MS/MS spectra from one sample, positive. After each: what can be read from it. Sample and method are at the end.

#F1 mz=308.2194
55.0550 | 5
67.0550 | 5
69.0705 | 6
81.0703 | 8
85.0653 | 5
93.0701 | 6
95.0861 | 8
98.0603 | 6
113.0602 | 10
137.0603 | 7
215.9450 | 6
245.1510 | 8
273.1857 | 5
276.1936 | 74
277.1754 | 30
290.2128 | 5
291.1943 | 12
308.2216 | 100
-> Tentative composition C16H31NNaO3+. This ion alone may not settle the call. Confidence 0.87. Retention 6.6 min. Collision energy 40.
Fragment ions: m/z 308.2216 C16H31NNaO3+ precursor; m/z 291.1943 C16H28NaO3+ (NH3 lost); m/z 276.1936 C15H27NNaO2+ (CH4O lost); m/z 137.0603 C8H9O2+; m/z 113.0602 C6H9O2+; m/z 98.0603 C5H8NO+; m/z 95.0861 C7H11+; m/z 93.0701 C7H9+; m/z 85.0653 C5H9O+; m/z 81.0703 C6H9+; m/z 69.0705 C5H9+; m/z 67.0550 C5H7+; m/z 55.0550 C4H7+

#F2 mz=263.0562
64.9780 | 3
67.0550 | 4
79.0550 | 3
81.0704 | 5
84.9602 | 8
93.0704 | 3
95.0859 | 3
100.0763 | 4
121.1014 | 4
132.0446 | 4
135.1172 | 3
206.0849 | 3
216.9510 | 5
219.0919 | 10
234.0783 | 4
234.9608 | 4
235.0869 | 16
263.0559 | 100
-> Low-mass fragments fit 100.0763 C5H10NO+, 93.0704 C7H9+, 79.0550 C6H7+, 67.0550 C5H7+. Retention 6.6 min. Collision energy 40.

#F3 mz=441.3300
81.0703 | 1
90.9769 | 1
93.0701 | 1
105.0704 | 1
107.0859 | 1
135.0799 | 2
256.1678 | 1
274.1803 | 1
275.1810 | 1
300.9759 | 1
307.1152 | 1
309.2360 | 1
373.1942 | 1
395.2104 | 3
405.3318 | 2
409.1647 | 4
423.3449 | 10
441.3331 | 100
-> Low-mass fragments fit 107.0859 C8H11+, 105.0704 C8H9+, 93.0701 C7H9+, 81.0703 C6H9+. The spectrum may be mixed. Retention 6.6 min. Collision energy 40.

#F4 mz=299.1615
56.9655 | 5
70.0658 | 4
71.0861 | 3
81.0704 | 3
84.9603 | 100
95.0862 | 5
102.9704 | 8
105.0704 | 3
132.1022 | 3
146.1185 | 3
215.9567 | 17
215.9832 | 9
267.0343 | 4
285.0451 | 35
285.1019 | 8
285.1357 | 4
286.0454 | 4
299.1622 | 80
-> Composition C17H24NaO3+; not identified further. This ion alone may not settle the call. Some main peaks are unassigned, so the spectrum may be mixed. Retention 6.6 min. Collision energy 40.

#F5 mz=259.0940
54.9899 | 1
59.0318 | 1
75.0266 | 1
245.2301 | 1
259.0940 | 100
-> Composition C13H16NaO4+; not identified further. This ion alone may not settle the call. Retention 6.6 min. Collision energy 40.

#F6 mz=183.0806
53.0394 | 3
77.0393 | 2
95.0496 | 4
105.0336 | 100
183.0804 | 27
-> [M+H]+ of C13H10O, probably Benzophenone, O=C(c1ccccc1)c1ccccc1. Class: Benzene and substituted derivatives. Confidence 0.71. Retention 6.6 min. Collision energy 40.
Ranked candidates for C13H10O [M+H]+: 71% Benzophenone, O=C(c1ccccc1)c1ccccc1; 29% something else
Fragment ions: m/z 183.0804 C13H11O+ precursor; m/z 105.0336 C7H5O+ benzoyl

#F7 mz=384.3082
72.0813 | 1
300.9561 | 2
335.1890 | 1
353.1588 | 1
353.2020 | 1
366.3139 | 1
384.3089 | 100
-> Composition C20H43NNaO4+; not identified further. This ion alone may not settle the call. Retention 6.6 min. Collision energy 40.

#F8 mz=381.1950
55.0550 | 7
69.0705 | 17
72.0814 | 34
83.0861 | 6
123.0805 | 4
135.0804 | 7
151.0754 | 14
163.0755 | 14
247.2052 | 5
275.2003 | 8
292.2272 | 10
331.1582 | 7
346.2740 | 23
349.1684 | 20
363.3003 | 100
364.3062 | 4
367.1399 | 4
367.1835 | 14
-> Low-mass fragments fit 83.0861 C6H11+, 72.0814 C4H10N+, 69.0705 C5H9+, 55.0550 C4H7+. The spectrum may be mixed. Retention 6.6 min. Collision energy 40.

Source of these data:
Organism or sample type: Triticum aestivum
Mass spectrometer: Thermo Q Exactive HF-X Orbitrap
Material: grain
Extract: 80% methanol
Strain: Zhoumai 22
Method: positive polarity, C18
Run details: sample source: wheat grains; cultivar: ZM22
Title: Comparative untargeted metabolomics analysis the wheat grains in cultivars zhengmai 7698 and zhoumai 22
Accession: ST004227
